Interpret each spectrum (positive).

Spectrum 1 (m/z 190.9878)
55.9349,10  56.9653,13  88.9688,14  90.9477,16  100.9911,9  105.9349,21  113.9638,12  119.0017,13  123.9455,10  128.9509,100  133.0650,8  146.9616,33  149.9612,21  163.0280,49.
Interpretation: Reads as inorganic or metal-containing ion. Confidence 0.80. RT = 18 s

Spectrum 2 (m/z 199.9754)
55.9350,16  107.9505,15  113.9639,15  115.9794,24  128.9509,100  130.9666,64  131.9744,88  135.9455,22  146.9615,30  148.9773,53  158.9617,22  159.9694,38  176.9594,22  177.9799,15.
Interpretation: Reads as inorganic or metal-containing ion. Confidence 0.80. RT = 19 s

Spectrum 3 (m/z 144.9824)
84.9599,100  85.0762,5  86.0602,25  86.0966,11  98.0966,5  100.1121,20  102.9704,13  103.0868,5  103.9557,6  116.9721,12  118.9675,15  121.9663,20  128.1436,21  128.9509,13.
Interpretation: Reads as inorganic or metal-containing ion. Confidence 0.80. RT = 19 s

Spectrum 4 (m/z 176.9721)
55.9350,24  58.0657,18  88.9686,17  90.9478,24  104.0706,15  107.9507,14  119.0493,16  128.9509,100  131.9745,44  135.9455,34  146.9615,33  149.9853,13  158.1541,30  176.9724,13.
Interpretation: Reads as inorganic or metal-containing ion. Confidence 0.80. RT = 19 s

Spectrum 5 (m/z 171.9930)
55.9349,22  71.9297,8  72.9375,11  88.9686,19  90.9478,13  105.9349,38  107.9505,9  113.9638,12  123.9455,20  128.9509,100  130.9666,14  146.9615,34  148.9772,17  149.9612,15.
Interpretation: Reads as inorganic or metal-containing ion. Confidence 0.80. RT = 19 s

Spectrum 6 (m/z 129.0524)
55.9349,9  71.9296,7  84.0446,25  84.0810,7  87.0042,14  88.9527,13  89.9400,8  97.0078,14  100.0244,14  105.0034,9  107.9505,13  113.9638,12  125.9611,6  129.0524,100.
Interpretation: Mass differences fit C3H6 to 87.0042. By mass alone: 84.0446 C4H6NO+. Possible markers: 84.0446 (glutamate or glutamine fragment). No formula scored well. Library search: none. RT = 19 s

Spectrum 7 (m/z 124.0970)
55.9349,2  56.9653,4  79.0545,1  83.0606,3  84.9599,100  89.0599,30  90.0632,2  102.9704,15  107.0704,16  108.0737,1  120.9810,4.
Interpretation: Ion formula C4H14NO3+; adduct and structure open. Much of the strong signal is not assigned to this ion. RT = 20 s

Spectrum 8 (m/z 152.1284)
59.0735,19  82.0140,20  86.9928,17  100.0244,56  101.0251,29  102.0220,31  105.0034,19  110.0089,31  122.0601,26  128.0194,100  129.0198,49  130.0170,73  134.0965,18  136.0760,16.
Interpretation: Ion C6H18NO3+, likely [M+NH4]+ of C6H14O3; structure open. Much of the strong signal is not assigned to this ion. RT = 20 s

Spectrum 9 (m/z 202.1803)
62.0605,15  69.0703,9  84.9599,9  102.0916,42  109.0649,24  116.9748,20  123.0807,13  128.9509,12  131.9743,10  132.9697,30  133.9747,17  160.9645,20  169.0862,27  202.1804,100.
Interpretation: [M+H]+ of C11H23NO2; a weak lead is 4-Hydroxy-1-(2-hydroxyethyl)-2,2,6,6-tetramethylpiperidine, CC1(C)CC(O)CC(C)(C)N1CCO or something close to it. RT = 20 s

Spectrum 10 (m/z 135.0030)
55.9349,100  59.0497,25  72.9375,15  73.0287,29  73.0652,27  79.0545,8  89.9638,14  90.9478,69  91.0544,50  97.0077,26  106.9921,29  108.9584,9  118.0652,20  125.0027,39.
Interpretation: No formula scored well. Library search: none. RT = 20 s

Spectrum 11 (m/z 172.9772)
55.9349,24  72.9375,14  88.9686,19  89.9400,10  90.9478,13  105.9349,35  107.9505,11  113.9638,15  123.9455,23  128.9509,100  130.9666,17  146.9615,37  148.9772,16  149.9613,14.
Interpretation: Reads as inorganic or metal-containing ion. Confidence 0.80. RT = 21 s

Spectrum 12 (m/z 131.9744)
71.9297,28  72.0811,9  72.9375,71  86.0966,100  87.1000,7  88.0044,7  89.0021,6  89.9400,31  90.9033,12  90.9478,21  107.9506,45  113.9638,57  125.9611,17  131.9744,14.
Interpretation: Reads as iron adduct ion (FeC2H6NO2+). Confidence 0.97. RT = 21 s

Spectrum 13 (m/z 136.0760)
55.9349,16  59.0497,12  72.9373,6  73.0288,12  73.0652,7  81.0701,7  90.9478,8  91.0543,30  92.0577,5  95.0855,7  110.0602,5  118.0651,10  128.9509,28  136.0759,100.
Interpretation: Ion formula C8H10NO+; adduct and structure open. RT = 22 s

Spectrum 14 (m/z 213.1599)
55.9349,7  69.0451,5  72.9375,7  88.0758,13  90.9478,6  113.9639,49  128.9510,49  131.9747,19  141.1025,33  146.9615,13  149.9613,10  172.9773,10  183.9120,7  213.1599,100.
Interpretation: Tentative composition C11H21N2O2+. RT = 22 s

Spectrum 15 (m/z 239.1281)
59.0497,26 [C3H7O+ (loss of C10H12O3)]  60.0813,7  88.0758,27  89.0599,8 [C4H9O2+ (loss of C9H10O2)]  90.9767,8  101.0599,35 [C5H9O2+ (loss of C8H10O2)]  105.0337,100 [C7H5O+ (loss of C6H14O3)]  106.0369,6  137.0599,8 [C8H9O2+ (loss of C5H10O2)]  149.0600,67 [C9H9O2+ (loss of C4H10O2)]  150.0633,6  159.0821,5  163.0756,72 [C10H11O2+ (loss of C3H8O2)]  216.9511,6.
Interpretation: Tentative composition C13H19O4+. Confidence 0.71. RT = 23 s

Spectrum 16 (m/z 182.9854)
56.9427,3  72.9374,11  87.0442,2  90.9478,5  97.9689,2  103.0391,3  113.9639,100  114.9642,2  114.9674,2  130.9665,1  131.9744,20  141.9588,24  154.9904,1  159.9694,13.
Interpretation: Reads as inorganic or metal-containing ion. Confidence 0.80. RT = 24 s

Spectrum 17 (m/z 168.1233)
84.9599,3  89.0599,100 [C4H9O2+ from *CCOCCO]  90.0632,4  107.0704,5 [C4H11O3+ from *OCCOCCO]  109.0650,1  133.0861,11 [C6H13O3+ (loss of H2O + NH3)]  151.0967,47 [C6H15O4+ (loss of NH3)]  152.1000,3.
Interpretation: [M+NH4]+ of C6H14O4, probably Triethylene glycol, OCCOCCOCCO. Confidence 0.80. RT = 24 s.
Possible structures for C6H14O4 [M+NH4]+ (probability): Triethylene glycol, OCCOCCOCCO, p=0.80 | not listed, p=0.20

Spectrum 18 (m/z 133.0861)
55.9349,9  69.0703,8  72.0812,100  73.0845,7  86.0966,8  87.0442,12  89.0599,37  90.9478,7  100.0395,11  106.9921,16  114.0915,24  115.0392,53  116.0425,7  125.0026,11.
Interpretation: Ion formula C6H13O3+; adduct and structure open. Possibly formed in the source. Much of the strong signal is not assigned to this ion. RT = 24 s

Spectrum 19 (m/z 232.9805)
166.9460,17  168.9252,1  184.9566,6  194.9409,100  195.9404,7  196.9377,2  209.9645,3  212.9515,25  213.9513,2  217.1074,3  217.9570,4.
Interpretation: Reads as inorganic or metal-containing ion. Confidence 0.80. RT = 25 s

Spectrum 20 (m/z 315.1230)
105.0337,14 [C7H5O+ benzoyl]  106.0371,1  149.0600,100 [C9H9O2+ from *CCOC(=O)c1ccccc1]  150.0633,11.
Interpretation: [M+H]+ of C18H18O5, probably Diethylene glycol dibenzoate, O=C(OCCOCCOC(=O)c1ccccc1)c1ccccc1. Confidence 0.84. RT = 25 s.
Possible structures for C18H18O5 [M+H]+ (probability): Diethylene glycol dibenzoate, O=C(OCCOCCOC(=O)c1ccccc1)c1ccccc1, p=0.84 | not listed, p=0.16

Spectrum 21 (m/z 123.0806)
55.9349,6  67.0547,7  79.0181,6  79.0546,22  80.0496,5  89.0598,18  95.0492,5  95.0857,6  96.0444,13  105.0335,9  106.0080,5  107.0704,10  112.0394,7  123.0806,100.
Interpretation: Ion formula C8H11O+; adduct and structure open. Possibly formed in the source. RT = 25 s

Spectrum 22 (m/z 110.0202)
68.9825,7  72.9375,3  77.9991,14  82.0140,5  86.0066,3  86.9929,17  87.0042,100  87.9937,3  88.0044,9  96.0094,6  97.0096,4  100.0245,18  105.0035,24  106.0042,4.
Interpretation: Reads as magnesium adduct ion (MgC2H4N3O+). Confidence 0.65. RT = 25 s

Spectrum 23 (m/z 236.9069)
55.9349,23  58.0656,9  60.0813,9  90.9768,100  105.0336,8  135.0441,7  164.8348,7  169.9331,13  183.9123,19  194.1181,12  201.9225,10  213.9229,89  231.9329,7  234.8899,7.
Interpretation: Reads as inorganic or metal-containing ion. Confidence 0.80. RT = 26 s

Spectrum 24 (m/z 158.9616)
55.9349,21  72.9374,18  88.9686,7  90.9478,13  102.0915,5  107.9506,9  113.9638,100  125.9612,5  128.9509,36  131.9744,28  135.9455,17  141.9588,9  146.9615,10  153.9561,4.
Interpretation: Reads as inorganic or metal-containing ion. Confidence 0.80. RT = 27 s

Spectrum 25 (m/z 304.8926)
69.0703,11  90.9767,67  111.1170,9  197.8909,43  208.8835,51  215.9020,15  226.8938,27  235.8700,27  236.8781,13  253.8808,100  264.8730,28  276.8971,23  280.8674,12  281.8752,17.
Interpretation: Reads as inorganic or metal-containing ion. Confidence 0.80. RT = 27 s

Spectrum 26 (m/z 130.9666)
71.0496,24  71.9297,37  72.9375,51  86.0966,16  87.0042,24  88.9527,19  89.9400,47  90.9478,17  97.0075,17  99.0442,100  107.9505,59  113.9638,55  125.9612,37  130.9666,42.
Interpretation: Reads as inorganic or metal-containing ion. Confidence 0.80. RT = 27 s

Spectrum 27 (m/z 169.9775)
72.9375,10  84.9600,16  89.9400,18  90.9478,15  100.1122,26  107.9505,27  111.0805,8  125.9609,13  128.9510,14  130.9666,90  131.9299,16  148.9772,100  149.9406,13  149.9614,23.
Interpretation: Reads as inorganic or metal-containing ion. Confidence 0.80. RT = 30 s

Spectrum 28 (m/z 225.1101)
58.0657,12  79.0545,15 [C6H7+ (loss of C4H11NaO4)]  85.0287,14 [C4H5O2+ (loss of C6H13NaO2)]  87.0442,100 [C4H7O2+ (loss of C6H11NaO2)]  89.0599,14 [C4H9O2+ (loss of C6H9NaO2)]  90.9768,15  93.0701,32 [C7H9+ (loss of C3H9NaO4)]  101.0597,10 [C5H9O2+ (loss of C5H9NaO2)]  103.0391,13 [C4H7O3+ (loss of C6H11NaO)]  107.0703,12 [C4H11O3+ (loss of C6H7NaO)]  121.0651,20 [C8H9O+ (loss of C2H9NaO3)]  131.0704,39 [C6H11O3+ (loss of C4H7NaO)]  165.0548,31  225.1100,16 [precursor].
Interpretation: Tentative composition C10H18NaO4+. The call may need more than this one scan. Confidence 0.67. RT = 31 s

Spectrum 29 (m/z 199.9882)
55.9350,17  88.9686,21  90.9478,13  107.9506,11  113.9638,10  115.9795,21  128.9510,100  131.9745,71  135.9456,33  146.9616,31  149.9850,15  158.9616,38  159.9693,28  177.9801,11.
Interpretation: Reads as inorganic or metal-containing ion. Confidence 0.80. RT = 32 s

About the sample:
Acquired on: Q Exactive
Run type: blank
Method: C18 positive mode DDA Q Exactive
Data set: Maternal Infant Mouse Antibiotics
MassIVE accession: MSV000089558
